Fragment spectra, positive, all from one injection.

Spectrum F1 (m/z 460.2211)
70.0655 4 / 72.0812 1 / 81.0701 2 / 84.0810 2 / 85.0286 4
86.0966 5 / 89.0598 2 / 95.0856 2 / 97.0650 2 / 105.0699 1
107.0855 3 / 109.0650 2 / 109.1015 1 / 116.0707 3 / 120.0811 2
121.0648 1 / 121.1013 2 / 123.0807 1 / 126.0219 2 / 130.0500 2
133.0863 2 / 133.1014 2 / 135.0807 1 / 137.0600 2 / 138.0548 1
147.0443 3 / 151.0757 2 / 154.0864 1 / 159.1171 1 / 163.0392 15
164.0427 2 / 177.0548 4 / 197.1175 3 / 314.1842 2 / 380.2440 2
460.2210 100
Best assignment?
Tentative composition C25H31N3NaO4+. This scan alone may not settle the call. (p = 0.72). Eluted at 159 s.
Peaks:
- 70.0655 = C4H8N+
- 72.0812 = C4H10N+
- 81.0701 = C6H9+
- 84.0810 = C5H10N+
- 85.0286 = C4H5O2+
- 86.0966 = C5H12N+
- 95.0856 = C7H11+
- 97.0650 = C6H9O+
- 105.0699 = C8H9+
- 107.0855 = C8H11+
- 109.0650 = C7H9O+
- 109.1015 = C8H13+
- 116.0707 = C5H10NO2+
- 120.0811 = C8H10N+
- 121.0648 = C8H9O+
- 121.1013 = C9H13+
- 123.0807 = C8H11O+
- 130.0500 = C5H8NO3+
- 133.1014 = C10H13+
- 135.0807 = C9H11O+
- 137.0600 = C8H9O2+
- 138.0548 = C7H8NO2+
- 147.0443 = C9H7O2+
- 151.0757 = C9H11O2+
- 154.0864 = C8H12NO2+
- 159.1171 = C12H15+
- 163.0392 = C9H7O3+
- 177.0548 = C10H9O3+
- 197.1175 = C11H17O3+
- 314.1842 = C16H25N3NaO2+
- 460.2210 = precursor

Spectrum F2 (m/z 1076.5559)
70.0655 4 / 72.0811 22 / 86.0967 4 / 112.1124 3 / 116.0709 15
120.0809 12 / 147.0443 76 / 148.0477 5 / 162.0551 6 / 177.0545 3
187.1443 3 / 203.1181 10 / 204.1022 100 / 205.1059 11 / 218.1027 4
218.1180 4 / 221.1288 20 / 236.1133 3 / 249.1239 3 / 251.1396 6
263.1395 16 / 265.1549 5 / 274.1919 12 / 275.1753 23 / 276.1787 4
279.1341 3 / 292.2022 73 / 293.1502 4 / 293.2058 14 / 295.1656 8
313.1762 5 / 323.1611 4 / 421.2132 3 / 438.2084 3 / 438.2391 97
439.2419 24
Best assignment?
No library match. No confident formula. Small ions: 120.0809 C8H10N+, 116.0709 C5H10NO2+, 72.0811 C4H10N+. Eluted at 160 s.

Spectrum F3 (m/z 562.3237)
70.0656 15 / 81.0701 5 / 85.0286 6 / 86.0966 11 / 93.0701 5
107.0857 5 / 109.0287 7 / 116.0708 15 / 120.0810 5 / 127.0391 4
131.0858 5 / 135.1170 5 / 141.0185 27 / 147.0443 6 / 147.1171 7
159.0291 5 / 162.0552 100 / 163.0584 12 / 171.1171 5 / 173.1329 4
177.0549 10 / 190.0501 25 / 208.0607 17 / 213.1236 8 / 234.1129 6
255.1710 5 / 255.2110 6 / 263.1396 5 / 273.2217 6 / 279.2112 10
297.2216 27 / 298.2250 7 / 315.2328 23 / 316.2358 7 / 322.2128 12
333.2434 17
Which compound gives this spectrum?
Tentative composition C28H44N5O7+. Another ion of the same compound would help confirm this. (p = 0.71). Eluted at 161 s.
Peaks:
- 70.0656 = C4H8N+
- 81.0701 = C6H9+
- 85.0286 = C4H5O2+
- 86.0966 = C5H12N+
- 93.0701 = C7H9+
- 107.0857 = C8H11+
- 109.0287 = C6H5O2+
- 116.0708 = C5H10NO2+
- 120.0810 = C8H10N+
- 127.0391 = C6H7O3+
- 131.0858 = C10H11+
- 135.1170 = C10H15+
- 141.0185 = C6H5O4+
- 147.0443 = C9H7O2+
- 147.1171 = C11H15+
- 159.0291 = C6H7O5+
- 162.0552 = C9H8NO2+
- 171.1171 = C13H15+
- 173.1329 = C13H17+
- 177.0549 = C10H9O3+
- 190.0501 = C10H8NO3+
- 208.0607 = C10H10NO4+
- 213.1236 = C10H17N2O3+
- 234.1129 = C13H16NO3+
- 255.1710 = C13H23N2O3+
- 255.2110 = C19H27+
- 263.1396 = C14H19N2O3+
- 273.2217 = C19H29O+
- 279.2112 = C21H27+
- 297.2216 = C21H29O+
- 315.2328 = C21H31O2+
- 322.2128 = C17H28N3O3+
- 333.2434 = C21H33O3+

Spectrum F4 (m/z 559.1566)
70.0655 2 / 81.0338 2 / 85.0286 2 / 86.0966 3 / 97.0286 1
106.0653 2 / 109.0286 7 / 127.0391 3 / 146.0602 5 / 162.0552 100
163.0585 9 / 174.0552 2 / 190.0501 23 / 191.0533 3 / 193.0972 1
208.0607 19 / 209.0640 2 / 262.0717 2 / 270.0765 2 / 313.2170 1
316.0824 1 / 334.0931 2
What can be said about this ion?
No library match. Ranked ion formulas (unconfirmed): C26H27N2O12+ (score 0.31, explains 87%). Small ions: 109.0286 C6H5O2+. Eluted at 162 s.

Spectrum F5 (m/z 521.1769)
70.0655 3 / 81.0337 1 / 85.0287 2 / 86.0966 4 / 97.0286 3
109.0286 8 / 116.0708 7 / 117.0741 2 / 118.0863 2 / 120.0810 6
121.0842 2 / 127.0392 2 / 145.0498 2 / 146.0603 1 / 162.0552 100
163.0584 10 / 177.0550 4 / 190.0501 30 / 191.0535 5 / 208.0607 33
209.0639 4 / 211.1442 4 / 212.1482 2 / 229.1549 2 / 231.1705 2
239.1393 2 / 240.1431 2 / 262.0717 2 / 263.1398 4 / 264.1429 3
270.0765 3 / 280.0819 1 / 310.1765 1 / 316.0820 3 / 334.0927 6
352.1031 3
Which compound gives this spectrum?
Tentative composition C24H29N2O11+. Another ion of the same compound would help confirm this. (p = 0.52). Eluted at 161 s.
Peaks:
- 86.0966 = C5H12N+
- 109.0286 = C6H5O2+
- 116.0708 = C5H10NO2+
- 120.0810 = C8H10N+
- 162.0552 = C9H8NO2+
- 177.0550 = C10H9O3+
- 190.0501 = C10H8NO3+
- 208.0607 = C10H10NO4+
- 334.0927 = C16H16NO7+

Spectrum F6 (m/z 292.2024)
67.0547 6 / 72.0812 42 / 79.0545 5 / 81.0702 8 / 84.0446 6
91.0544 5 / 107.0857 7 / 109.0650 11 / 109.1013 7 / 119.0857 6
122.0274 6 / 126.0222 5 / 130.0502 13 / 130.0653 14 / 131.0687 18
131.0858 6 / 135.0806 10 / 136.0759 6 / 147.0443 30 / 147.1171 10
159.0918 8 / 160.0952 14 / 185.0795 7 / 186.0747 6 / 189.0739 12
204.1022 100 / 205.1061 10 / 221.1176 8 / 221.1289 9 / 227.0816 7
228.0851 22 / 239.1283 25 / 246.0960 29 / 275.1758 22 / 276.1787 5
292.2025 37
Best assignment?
Ion C16H26N3O2+, likely [M+H]+ of C16H25N3O2; structure open. (p = 0.78). Eluted at 160 s.
Candidates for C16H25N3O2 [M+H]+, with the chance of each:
- NCCCCNCCCNC(=O)C=Cc1ccc(O)cc1 (in silico): 0.10
- p-Coumaroyl spermidine, NCCCNCCCCNC(=O)C=Cc1ccc(O)cc1: 0.08
- NCCCCNCCCNC(=O)C=Cc1cccc(O)c1 (in silico): 0.04
- something else: 0.78
Peaks:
- 67.0547 = C5H7+
- 72.0812 = C4H10N+
- 79.0545 = C6H7+
- 81.0702 = C6H9+
- 84.0446 = C4H6NO+
- 91.0544 = C7H7+
- 107.0857 = C8H11+
- 109.0650 = C7H9O+
- 109.1013 = C8H13+
- 119.0857 = C9H11+
- 130.0653 = C9H8N+
- 131.0858 = C10H11+
- 135.0806 = C9H11O+
- 136.0759 = C8H10NO+
- 147.0443 = C9H7O2+
- 147.1171 = C11H15+
- 159.0918 = C10H11N2+
- 204.1022 = C12H14NO2+ loss of C4H12N2
- 221.1289 = C12H17N2O2+ loss of C4H9N
- 275.1758 = C16H23N2O2+ loss of NH3
- 292.2025 = precursor

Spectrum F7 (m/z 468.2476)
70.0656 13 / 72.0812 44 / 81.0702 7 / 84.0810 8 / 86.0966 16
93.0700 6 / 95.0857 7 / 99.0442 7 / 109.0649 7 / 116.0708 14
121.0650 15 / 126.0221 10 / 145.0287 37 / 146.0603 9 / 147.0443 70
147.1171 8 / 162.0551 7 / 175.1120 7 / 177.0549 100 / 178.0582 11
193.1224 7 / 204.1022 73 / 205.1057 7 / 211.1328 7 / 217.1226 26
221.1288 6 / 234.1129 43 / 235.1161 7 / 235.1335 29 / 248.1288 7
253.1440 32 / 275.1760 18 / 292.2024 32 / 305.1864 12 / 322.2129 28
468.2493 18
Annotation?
Tentative composition C24H35N3NaO5+. Another ion of the same compound would help confirm this. (p = 0.77). Eluted at 159 s.
Peaks:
- 70.0656 = C4H8N+
- 72.0812 = C4H10N+
- 81.0702 = C6H9+
- 84.0810 = C5H10N+
- 86.0966 = C5H12N+
- 93.0700 = C7H9+
- 95.0857 = C7H11+
- 99.0442 = C5H7O2+
- 109.0649 = C7H9O+
- 116.0708 = C5H10NO2+
- 121.0650 = C8H9O+
- 145.0287 = C9H5O2+
- 146.0603 = C9H8NO+
- 147.0443 = C9H7O2+
- 147.1171 = C11H15+
- 162.0551 = C9H8NO2+
- 175.1120 = C12H15O+
- 177.0549 = C10H9O3+
- 193.1224 = C12H17O2+
- 204.1022 = C12H14NO2+
- 211.1328 = C12H19O3+
- 217.1226 = C14H17O2+
- 221.1288 = C12H17N2O2+
- 234.1129 = C13H16NO3+
- 235.1335 = C14H19O3+
- 248.1288 = C14H18NO3+
- 253.1440 = C14H21O4+
- 275.1760 = C16H23N2O2+
- 292.2024 = C16H26N3O2+
- 305.1864 = C17H25N2O3+
- 322.2129 = C17H28N3O3+
- 468.2493 = precursor

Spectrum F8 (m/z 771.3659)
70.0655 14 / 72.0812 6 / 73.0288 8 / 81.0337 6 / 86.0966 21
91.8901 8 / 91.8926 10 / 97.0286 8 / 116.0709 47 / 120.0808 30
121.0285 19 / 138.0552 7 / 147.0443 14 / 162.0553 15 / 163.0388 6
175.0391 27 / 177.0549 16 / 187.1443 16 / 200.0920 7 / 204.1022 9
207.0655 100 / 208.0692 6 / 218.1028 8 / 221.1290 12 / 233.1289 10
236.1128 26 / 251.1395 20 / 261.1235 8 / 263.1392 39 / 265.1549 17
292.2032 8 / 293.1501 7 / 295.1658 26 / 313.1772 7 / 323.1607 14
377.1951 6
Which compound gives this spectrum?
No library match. No confident formula. Small ions: 138.0552 C7H8NO2+, 120.0808 C8H10N+, 116.0709 C5H10NO2+, 97.0286 C5H5O2+, 86.0966 C5H12N+, 81.0337 C5H5O+, 73.0288 C3H5O2+, 72.0812 C4H10N+, 70.0655 C4H8N+. Eluted at 158 s.

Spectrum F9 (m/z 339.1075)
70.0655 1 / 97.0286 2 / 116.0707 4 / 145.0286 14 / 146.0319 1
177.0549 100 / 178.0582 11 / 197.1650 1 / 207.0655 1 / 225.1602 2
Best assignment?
Tentative composition C16H19O8+. Class: Cinnamic acids and derivatives. (p = 0.79). Eluted at 160 s.
Peaks:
- 145.0286 = C9H5O2+
- 177.0549 = C10H9O3+

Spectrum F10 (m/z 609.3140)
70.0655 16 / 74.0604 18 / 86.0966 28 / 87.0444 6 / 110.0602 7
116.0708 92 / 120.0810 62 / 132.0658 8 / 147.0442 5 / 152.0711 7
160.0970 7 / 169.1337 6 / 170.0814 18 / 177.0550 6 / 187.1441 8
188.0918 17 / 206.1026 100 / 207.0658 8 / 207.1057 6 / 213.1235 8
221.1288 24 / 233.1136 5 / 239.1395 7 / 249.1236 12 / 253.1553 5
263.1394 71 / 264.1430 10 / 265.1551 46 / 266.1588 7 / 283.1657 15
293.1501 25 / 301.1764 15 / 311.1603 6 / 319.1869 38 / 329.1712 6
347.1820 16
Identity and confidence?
Ion C29H45N4O10+, likely [M+H]+ of C29H44N4O10; structure open. Class: Carboxylic acids and derivatives. (p = 0.90). Eluted at 163 s.
Peaks:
- 70.0655 = C4H8N+
- 74.0604 = C3H8NO+
- 86.0966 = C5H12N+
- 87.0444 = C4H7O2+
- 110.0602 = C6H8NO+
- 116.0708 = C5H10NO2+
- 120.0810 = C8H10N+
- 132.0658 = C5H10NO3+
- 147.0442 = C9H7O2+
- 152.0711 = C8H10NO2+
- 160.0970 = C7H14NO3+
- 169.1337 = C9H17N2O+
- 170.0814 = C8H12NO3+
- 177.0550 = C10H9O3+
- 187.1441 = C9H19N2O2+
- 188.0918 = C8H14NO4+
- 206.1026 = C8H16NO5+
- 207.0658 = C11H11O4+
- 213.1235 = C10H17N2O3+
- 221.1288 = C12H17N2O2+
- 233.1136 = C9H17N2O5+
- 239.1395 = C12H19N2O3+
- 249.1236 = C13H17N2O3+
- 253.1553 = C13H21N2O3+
- 263.1394 = C14H19N2O3+
- 265.1551 = C14H21N2O3+
- 283.1657 = C14H23N2O4+
- 293.1501 = C15H21N2O4+
- 301.1764 = C14H25N2O5+
- 311.1603 = C15H23N2O5+
- 319.1869 = C14H27N2O6+
- 329.1712 = C15H25N2O6+
- 347.1820 = C15H27N2O7+

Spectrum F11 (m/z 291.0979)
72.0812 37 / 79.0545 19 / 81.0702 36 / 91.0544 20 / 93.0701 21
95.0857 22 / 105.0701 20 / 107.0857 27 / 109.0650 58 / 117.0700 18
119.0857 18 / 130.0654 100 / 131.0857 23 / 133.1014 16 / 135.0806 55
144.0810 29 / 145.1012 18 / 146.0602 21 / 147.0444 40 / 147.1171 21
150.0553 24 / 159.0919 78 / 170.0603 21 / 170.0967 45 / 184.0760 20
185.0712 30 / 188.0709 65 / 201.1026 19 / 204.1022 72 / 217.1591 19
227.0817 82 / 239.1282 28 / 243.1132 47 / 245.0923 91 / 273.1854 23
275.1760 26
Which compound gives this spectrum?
Tentatively Malonyltryptophan, O=C(O)CC(=O)NC(Cc1c[nH]c2ccccc12)C(=O)O (C14H14N2O5, [M+H]+). Class: Carboxylic acids and derivatives. This scan alone may not settle the call. (p = 0.63). Eluted at 161 s.
Candidates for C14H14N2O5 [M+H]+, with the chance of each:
- Malonyltryptophan, O=C(O)CC(=O)NC(Cc1c[nH]c2ccccc12)C(=O)O: 0.63
- something else: 0.37
Peaks:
- 72.0812 = C4H10N+
- 79.0545 = C6H7+
- 81.0702 = C6H9+
- 91.0544 = C7H7+
- 93.0701 = C7H9+
- 95.0857 = C7H11+
- 105.0701 = C8H9+
- 107.0857 = C8H11+
- 109.0650 = C7H9O+
- 117.0700 = C9H9+
- 119.0857 = C9H11+
- 130.0654 = C9H8N+
- 131.0857 = C10H11+
- 133.1014 = C10H13+
- 135.0806 = C9H11O+
- 144.0810 = C10H10N+
- 145.1012 = C11H13+
- 146.0602 = C9H8NO+
- 147.0444 = C9H7O2+
- 147.1171 = C11H15+
- 150.0553 = C8H8NO2+
- 159.0919 = C10H11N2+
- 170.0603 = C11H8NO+
- 170.0967 = C12H12N+
- 184.0760 = C12H10NO+
- 185.0712 = C11H9N2O+
- 188.0709 = C11H10NO2+
- 201.1026 = C12H13N2O+ loss of C2H2O4
- 204.1022 = C12H14NO2+ loss of C2HNO3
- 227.0817 = C13H11N2O2+ loss of CH2O2 + H2O
- 245.0923 = C13H13N2O3+ loss of CH2O2

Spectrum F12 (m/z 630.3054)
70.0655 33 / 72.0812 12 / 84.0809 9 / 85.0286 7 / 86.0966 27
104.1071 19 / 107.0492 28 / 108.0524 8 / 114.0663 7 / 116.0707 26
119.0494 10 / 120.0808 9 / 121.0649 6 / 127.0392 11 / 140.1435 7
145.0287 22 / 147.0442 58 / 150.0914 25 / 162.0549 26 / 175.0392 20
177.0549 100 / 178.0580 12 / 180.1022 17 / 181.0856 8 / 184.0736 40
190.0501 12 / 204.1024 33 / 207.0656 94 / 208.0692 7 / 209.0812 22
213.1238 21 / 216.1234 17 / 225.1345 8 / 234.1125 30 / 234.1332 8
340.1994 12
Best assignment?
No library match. Ranked ion formulas (unconfirmed): C30H49NO11P+ (score 0.57, explains 93%). Assuming C30H49NO11P+: fragments: 234.1332 C10H20NO5+, 234.1125 C13H16NO3+, 225.1345 C9H21O6+, 216.1234 C10H18NO4+, 209.0812 C11H13O4+, 207.0656 C11H11O4+, 204.1024 C12H14NO2+, 190.0501 C10H8NO3+, 184.0736 C5H15NO4P+, 181.0856 C10H13O3+, 180.1022 C10H14NO2+, 177.0549 C10H9O3+, 175.0392 C10H7O3+, 162.0549 C9H8NO2+, 150.0914 C9H12NO+, 147.0442 C9H7O2+, 145.0287 C9H5O2+, 140.1435 C9H18N+, 127.0392 C6H7O3+, 121.0649 C8H9O+, 120.0808 C8H10N+, 119.0494 C8H7O+, 116.0707 C5H10NO2+, 107.0492 C7H7O+, 104.1071 C5H14NO+, 86.0966 C5H12N+, 85.0286 C4H5O2+, 84.0809 C5H10N+, 72.0812 C4H10N+, 70.0655 C4H8N+. Eluted at 161 s.

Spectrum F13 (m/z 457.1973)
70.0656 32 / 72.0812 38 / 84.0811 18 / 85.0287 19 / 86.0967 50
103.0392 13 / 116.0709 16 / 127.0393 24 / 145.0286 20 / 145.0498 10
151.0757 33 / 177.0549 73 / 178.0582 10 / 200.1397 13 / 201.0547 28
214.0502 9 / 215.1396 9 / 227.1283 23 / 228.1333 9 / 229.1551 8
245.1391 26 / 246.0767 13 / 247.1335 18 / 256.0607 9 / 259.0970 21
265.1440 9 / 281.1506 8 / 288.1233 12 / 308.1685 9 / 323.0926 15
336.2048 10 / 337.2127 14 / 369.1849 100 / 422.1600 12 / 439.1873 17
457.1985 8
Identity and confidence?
Ion C24H29N2O7+, likely [M+H]+ of C24H28N2O7; structure open. This scan alone may not settle the call. (p = 0.72). Eluted at 158 s.
Candidates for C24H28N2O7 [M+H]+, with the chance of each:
- COc1cc(C2c3cc(O)c(OC)cc3C=C(C(=O)O)C2C(=O)NCCCCN)ccc1O (in silico): 0.11
- something else: 0.89
Peaks:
- 70.0656 = C4H8N+
- 72.0812 = C4H10N+
- 84.0811 = C5H10N+
- 85.0287 = C4H5O2+
- 86.0967 = C5H12N+
- 103.0392 = C4H7O3+
- 116.0709 = C5H10NO2+
- 127.0393 = C6H7O3+
- 145.0286 = C9H5O2+
- 145.0498 = C6H9O4+
- 151.0757 = C9H11O2+
- 177.0549 = C10H9O3+
- 201.0547 = C12H9O3+
- 214.0502 = C12H8NO3+
- 215.1396 = C10H19N2O3+
- 227.1283 = C12H19O4+
- 229.1551 = C11H21N2O3+
- 245.1391 = C12H21O5+
- 246.0767 = C13H12NO4+
- 247.1335 = C15H19O3+
- 256.0607 = C14H10NO4+
- 259.0970 = C15H15O4+
- 265.1440 = C15H21O4+
- 281.1506 = C14H21N2O4+
- 288.1233 = C16H18NO4+
- 323.0926 = C19H15O5+
- 422.1600 = C24H24NO6+ loss of H2O + NH3
- 439.1873 = C24H27N2O6+ loss of H2O
- 457.1985 = precursor

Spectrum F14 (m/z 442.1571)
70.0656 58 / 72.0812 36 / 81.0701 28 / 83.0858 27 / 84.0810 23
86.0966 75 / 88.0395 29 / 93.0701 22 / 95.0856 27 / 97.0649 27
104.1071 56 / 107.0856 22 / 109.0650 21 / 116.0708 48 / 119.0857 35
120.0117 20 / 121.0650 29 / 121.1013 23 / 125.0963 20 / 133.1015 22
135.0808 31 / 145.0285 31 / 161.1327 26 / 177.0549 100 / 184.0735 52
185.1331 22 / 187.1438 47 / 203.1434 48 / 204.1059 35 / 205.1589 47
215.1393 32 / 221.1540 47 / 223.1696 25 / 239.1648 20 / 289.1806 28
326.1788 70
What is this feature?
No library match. Ranked ion formulas (unconfirmed): C20H29ClN3O4S+ (score 0.25, explains 95%). Small ions: 161.1327 C12H17+, 135.0808 C9H11O+, 133.1015 C10H13+, 125.0963 C8H13O+, 121.1013 C9H13+, 121.0650 C8H9O+, 119.0857 C9H11+, 116.0708 C5H10NO2+, 109.0650 C7H9O+, 107.0856 C8H11+, 104.1071 C5H14NO+, 97.0649 C6H9O+, 95.0856 C7H11+, 93.0701 C7H9+, 88.0395 C3H6NO2+, 86.0966 C5H12N+, 84.0810 C5H10N+, 83.0858 C6H11+, 81.0701 C6H9+, 72.0812 C4H10N+, 70.0656 C4H8N+. Eluted at 163 s.

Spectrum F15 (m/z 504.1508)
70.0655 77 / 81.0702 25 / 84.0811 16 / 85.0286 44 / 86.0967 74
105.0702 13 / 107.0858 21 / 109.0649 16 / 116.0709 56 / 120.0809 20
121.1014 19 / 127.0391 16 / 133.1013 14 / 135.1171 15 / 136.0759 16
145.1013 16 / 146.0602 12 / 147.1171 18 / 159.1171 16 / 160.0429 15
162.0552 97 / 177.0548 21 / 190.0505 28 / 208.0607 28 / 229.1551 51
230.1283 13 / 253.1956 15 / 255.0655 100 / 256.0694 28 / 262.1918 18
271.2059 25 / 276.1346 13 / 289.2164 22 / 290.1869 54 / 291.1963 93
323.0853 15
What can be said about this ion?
Tentative composition C24H26NO11+. This scan alone may not settle the call. (p = 0.79). Eluted at 162 s.
Peaks:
- 70.0655 = C4H8N+
- 81.0702 = C6H9+
- 84.0811 = C5H10N+
- 85.0286 = C4H5O2+
- 86.0967 = C5H12N+
- 105.0702 = C8H9+
- 107.0858 = C8H11+
- 109.0649 = C7H9O+
- 116.0709 = C5H10NO2+
- 120.0809 = C8H10N+
- 121.1014 = C9H13+
- 127.0391 = C6H7O3+
- 133.1013 = C10H13+
- 135.1171 = C10H15+
- 136.0759 = C8H10NO+
- 145.1013 = C11H13+
- 146.0602 = C9H8NO+
- 147.1171 = C11H15+
- 159.1171 = C12H15+
- 162.0552 = C9H8NO2+
- 177.0548 = C10H9O3+
- 190.0505 = C10H8NO3+
- 208.0607 = C10H10NO4+
- 255.0655 = C15H11O4+
- 323.0853 = C11H17NO10+•

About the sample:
Organism or sample type: Mus musculus
MS platform: Q Exactive
Preparation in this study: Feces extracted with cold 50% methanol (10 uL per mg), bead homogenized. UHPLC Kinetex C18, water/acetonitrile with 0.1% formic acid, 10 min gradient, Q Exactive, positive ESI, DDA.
Material: feces
Method: C18 positive mode DDA Q Exactive
Title: Maternal Infant Mouse Antibiotics
Tags: antibiotics, milk
